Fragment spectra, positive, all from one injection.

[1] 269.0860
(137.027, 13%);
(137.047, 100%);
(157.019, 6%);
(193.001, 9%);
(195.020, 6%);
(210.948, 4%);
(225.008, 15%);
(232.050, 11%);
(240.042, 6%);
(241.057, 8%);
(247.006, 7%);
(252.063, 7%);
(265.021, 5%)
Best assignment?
[M+H]+ of C10H12N4O5, probably Inosine, O=c1nc[nH]c2c1ncn2C1OC(CO)C(O)C1O. This scan alone may not settle the call. Elutes at 0.8 min.
Possible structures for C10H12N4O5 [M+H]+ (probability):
  Inosine, O=c1nc[nH]c2c1ncn2C1OC(CO)C(O)C1O (76%)
  something else (24%)
Fragment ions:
  137.047 = C5H5N4O+
  241.057 = C8H9N4O5+
  252.063 = C10H10N3O5+

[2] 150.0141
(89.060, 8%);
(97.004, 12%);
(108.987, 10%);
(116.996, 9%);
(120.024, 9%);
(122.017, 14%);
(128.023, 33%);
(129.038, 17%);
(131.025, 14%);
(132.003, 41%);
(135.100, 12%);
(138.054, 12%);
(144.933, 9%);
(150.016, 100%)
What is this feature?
Neutral losses: H2O to 132.003. Formula: undetermined. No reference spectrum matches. Elutes at 5.0 min.

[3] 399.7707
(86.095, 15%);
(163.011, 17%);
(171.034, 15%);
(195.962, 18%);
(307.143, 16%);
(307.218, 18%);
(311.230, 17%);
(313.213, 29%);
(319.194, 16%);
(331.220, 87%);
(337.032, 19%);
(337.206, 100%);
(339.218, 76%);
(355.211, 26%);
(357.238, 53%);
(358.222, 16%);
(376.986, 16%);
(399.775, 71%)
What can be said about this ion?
Formula: undetermined. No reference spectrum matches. Elutes at 9.5 min.

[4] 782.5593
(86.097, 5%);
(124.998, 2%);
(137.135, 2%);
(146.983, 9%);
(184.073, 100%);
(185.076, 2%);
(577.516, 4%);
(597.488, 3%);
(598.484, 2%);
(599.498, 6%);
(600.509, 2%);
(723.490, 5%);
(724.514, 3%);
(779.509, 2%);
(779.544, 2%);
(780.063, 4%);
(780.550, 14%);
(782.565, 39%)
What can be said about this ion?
Likely the lipid PC 36:5 (C44H78NO8P, [M+H]+). What was isolated is the M+2 isotope of that ion. Elutes at 9.7 min.

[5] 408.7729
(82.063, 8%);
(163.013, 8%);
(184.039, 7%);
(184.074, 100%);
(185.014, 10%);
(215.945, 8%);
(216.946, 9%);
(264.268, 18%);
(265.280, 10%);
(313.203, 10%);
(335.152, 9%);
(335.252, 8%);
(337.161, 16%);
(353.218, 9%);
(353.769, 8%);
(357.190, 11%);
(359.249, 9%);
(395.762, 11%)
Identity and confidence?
Formula: undetermined. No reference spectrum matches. Elutes at 10.4 min.

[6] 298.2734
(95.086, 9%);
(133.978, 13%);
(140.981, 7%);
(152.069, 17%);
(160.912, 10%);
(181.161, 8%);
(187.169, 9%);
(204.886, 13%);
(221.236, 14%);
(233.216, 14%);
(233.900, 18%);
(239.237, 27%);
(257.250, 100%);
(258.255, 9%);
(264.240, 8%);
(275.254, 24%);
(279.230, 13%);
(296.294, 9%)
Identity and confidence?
Ion formula probably C18H36NO2+. Elutes at 10.7 min.

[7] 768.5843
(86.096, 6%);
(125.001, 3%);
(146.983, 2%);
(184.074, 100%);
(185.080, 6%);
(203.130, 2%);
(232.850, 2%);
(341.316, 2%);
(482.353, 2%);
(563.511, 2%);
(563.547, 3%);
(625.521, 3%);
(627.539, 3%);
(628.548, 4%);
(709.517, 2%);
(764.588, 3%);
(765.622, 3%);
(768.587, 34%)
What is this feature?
Likely the lipid PC O-36:4 (C44H82NO7P, [M+H]+). Elutes at 11.7 min.
Fragment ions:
  86.096 = C5H12N+
  184.074 = C5H15NO4P+
  768.587 = C44H83NO7P+ (precursor)

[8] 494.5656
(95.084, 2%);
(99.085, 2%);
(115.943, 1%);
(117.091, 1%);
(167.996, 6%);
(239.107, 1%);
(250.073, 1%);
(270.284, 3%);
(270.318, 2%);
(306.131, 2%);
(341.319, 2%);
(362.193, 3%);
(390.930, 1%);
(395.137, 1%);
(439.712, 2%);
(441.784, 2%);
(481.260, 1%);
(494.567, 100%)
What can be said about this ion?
Ion formula probably C34H72N+. Elutes at 11.8 min.

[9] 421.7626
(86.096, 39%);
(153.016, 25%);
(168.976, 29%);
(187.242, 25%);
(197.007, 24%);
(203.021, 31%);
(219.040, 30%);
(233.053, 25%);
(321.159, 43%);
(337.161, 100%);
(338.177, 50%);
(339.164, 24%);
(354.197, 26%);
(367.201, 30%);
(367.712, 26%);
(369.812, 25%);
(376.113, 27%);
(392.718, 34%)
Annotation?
Formula: undetermined. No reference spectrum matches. Elutes at 12.0 min.

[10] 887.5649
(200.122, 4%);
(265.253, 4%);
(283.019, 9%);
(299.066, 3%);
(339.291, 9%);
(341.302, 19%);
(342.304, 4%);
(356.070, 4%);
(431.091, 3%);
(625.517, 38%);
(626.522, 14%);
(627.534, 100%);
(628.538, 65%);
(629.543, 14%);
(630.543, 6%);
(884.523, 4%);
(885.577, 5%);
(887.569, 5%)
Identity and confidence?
A weak lead: PI 38:4, C47H83O13P, [M+H]+. Elutes at 12.7 min.
Fragment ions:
  265.253 = C18H33O+
  339.291 = C21H39O3+
  627.534 = C41H71O4+
  887.569 = C47H84O13P+ (precursor)

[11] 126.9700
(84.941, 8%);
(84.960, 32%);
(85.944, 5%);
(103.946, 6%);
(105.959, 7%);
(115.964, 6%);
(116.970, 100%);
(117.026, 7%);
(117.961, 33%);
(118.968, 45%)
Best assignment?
Reads as inorganic or metal-containing ion. Elutes at 13.3 min.

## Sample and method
Source: Mus musculus
Instrument: maXis
Sample: material: fetal liver
Study: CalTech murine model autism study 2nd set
